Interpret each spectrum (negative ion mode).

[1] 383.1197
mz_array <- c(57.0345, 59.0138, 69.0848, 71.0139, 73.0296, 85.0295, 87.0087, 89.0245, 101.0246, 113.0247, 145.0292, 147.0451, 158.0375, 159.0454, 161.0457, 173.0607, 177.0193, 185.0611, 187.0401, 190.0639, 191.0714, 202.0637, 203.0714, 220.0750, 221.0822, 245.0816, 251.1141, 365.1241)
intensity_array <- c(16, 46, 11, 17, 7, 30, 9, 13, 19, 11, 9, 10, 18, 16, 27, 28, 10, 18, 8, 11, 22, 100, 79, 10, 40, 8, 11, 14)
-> Tentative composition C14H23O12-. Confidence 0.83. Energy setting: 27.5.
Peaks: m/z 251.1141 C10H19O7- | m/z 221.0822 C12H13O4- | m/z 203.0714 C12H11O3- | m/z 202.0637 C12H10O3-• | m/z 191.0714 C11H11O3- | m/z 190.0639 C11H10O3-• | m/z 187.0401 C11H7O3- | m/z 185.0611 C12H9O2- | m/z 177.0193 C9H5O4- | m/z 173.0607 C11H9O2- | m/z 161.0457 C6H9O5- | m/z 159.0454 C10H7O2- | m/z 158.0375 C10H6O2-• | m/z 147.0451 C9H7O2- | m/z 145.0292 C9H5O2- | m/z 113.0247 C5H5O3- | m/z 101.0246 C4H5O3- | m/z 89.0245 C3H5O3- | m/z 87.0087 C3H3O3- | m/z 85.0295 C4H5O2- | m/z 73.0296 C3H5O2- | m/z 71.0139 C3H3O2- | m/z 59.0138 C2H3O2- | m/z 57.0345 C3H5O-

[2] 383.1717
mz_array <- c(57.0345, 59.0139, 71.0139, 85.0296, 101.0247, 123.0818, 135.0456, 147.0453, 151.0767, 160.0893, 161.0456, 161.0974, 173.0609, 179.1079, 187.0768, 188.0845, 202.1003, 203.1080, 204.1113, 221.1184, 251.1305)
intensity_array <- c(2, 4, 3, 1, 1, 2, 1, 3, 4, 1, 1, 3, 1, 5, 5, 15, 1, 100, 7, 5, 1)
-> Tentative composition C19H27O8-. Confidence 0.51. Energy setting: 27.5.
Peaks: m/z 221.1184 C13H17O3- | m/z 203.1080 C13H15O2- | m/z 188.0845 C12H12O2-• | m/z 187.0768 C12H11O2- | m/z 179.1079 C11H15O2- | m/z 151.0767 C9H11O2- | m/z 59.0139 C2H3O2-

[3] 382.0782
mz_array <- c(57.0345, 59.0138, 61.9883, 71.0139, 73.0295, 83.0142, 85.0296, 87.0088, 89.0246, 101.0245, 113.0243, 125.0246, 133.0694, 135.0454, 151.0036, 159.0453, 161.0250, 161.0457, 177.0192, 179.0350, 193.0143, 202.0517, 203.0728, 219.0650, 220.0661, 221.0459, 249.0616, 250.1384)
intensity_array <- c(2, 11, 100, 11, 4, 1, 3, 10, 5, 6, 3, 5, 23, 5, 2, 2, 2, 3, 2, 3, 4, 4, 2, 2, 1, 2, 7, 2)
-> Tentative composition C16H16NO10-. Confidence 0.59. Energy setting: 27.5.
Peaks: m/z 202.0517 C11H8NO3- | m/z 193.0143 C9H5O5- | m/z 135.0454 C8H7O2- | m/z 125.0246 C6H5O3- | m/z 101.0245 C4H5O3- | m/z 89.0246 C3H5O3- | m/z 87.0088 C3H3O3- | m/z 71.0139 C3H3O2- | m/z 59.0138 C2H3O2-

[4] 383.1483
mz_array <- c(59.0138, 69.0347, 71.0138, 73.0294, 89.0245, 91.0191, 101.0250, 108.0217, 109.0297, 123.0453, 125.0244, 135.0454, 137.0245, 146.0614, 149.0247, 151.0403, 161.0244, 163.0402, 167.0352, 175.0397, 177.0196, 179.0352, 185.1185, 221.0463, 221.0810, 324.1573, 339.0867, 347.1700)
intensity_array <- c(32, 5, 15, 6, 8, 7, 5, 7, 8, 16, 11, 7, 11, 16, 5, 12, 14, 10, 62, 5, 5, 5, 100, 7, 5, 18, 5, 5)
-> By mass alone: 123.0453 C7H7O2-, 109.0297 C6H5O2-, 89.0245 C3H5O3-, 73.0294 C3H5O2-, 71.0138 C3H3O2-, 59.0138 C2H3O2-. Energy setting: 27.5.

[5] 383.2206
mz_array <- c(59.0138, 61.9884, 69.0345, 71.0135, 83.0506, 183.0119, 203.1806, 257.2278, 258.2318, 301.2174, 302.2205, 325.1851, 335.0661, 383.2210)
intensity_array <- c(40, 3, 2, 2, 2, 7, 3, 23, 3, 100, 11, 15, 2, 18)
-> Tentative composition C24H31O4-. Confidence 0.71. Energy setting: 27.5.
Peaks: m/z 383.2210 C24H31O4- precursor | m/z 301.2174 C20H29O2- | m/z 59.0138 C2H3O2-

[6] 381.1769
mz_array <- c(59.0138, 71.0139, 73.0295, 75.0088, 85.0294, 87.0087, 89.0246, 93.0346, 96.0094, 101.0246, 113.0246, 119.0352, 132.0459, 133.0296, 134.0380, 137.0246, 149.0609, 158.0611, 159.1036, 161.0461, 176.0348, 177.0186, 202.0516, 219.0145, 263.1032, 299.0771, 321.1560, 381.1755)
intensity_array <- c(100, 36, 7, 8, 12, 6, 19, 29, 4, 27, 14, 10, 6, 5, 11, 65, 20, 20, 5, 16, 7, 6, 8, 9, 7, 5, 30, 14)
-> Tentative composition C16H29O10-. Confidence 0.83. Energy setting: 27.5.
Peaks: m/z 381.1755 C16H29O10- precursor | m/z 321.1560 C14H25O8- | m/z 177.0186 C9H5O4- | m/z 161.0461 C6H9O5- | m/z 159.1036 C8H15O3- | m/z 149.0609 C9H9O2- | m/z 137.0246 C7H5O3- | m/z 134.0380 C8H6O2-• | m/z 133.0296 C8H5O2- | m/z 119.0352 C4H7O4- | m/z 113.0246 C5H5O3- | m/z 101.0246 C4H5O3- | m/z 93.0346 C6H5O- | m/z 89.0246 C3H5O3- | m/z 87.0087 C3H3O3- | m/z 85.0294 C4H5O2- | m/z 75.0088 C2H3O3- | m/z 73.0295 C3H5O2- | m/z 71.0139 C3H3O2- | m/z 59.0138 C2H3O2-

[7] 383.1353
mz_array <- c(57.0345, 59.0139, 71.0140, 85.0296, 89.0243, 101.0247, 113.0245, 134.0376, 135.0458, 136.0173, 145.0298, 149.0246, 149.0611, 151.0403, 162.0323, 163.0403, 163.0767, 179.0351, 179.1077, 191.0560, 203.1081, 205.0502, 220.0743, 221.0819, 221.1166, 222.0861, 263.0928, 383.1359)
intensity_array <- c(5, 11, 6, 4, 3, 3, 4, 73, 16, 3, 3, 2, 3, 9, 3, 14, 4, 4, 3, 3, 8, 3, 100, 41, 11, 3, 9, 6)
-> Tentative composition C18H23O9-. Confidence 0.59. Energy setting: 27.5.
Peaks: m/z 383.1359 C18H23O9- precursor | m/z 263.0928 C14H15O5- | m/z 221.0819 C12H13O4- | m/z 220.0743 C12H12O4-• | m/z 203.1081 C13H15O2- | m/z 163.0767 C10H11O2- | m/z 163.0403 C9H7O3- | m/z 151.0403 C8H7O3- | m/z 135.0458 C8H7O2- | m/z 134.0376 C8H6O2-• | m/z 85.0296 C4H5O2- | m/z 71.0140 C3H3O2- | m/z 59.0139 C2H3O2- | m/z 57.0345 C3H5O-

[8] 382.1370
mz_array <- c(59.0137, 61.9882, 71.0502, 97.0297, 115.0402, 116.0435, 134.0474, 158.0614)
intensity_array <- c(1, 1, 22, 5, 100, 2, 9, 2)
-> Tentative composition C15H20N5O7-. Confidence 0.51. Energy setting: 27.5.
Peaks: m/z 134.0474 C5H4N5- | m/z 115.0402 C5H7O3- | m/z 97.0297 C5H5O2- | m/z 71.0502 C4H7O-

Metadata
Study organism: Clematis chinensis
Acquired on: Q Exactive
Project: Reference metabolome of Clematis chinensis, several tissues, redundant spectra removed
